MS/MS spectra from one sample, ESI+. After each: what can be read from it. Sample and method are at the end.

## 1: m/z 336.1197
'226.0589': 18
'225.0539': 100 (C14H9O3+)
'197.0639': 18
'183.0455': 6 (C12H7O2+)
'169.0652': 8 (C12H9O+)
'154.0757': 8
'153.0689': 11 (C12H9+)
'152.0621': 6
'141.0733': 12
'110.0793': 8
Best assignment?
Tentative composition C20H18NO4+. RT = 6.1 min

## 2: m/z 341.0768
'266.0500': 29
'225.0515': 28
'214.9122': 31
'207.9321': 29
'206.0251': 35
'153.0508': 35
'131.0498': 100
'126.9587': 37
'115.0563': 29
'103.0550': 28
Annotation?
Composition C20H14NaO4+; not identified further. Another ion of the same compound would help confirm this. Much of the strong signal is not assigned to this ion. RT = 6.1 min

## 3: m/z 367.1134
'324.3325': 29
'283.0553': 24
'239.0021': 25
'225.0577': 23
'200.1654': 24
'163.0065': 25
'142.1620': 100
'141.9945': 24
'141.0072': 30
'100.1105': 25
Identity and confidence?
Tentative composition C19H20NaO6+. Another ion of the same compound would help confirm this. Much of the strong signal is not assigned to this ion. RT = 6.1 min

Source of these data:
Instrument: maXis
Method: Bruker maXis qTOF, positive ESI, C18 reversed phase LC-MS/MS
Run type: standard
Project: NIH Natural Products Library
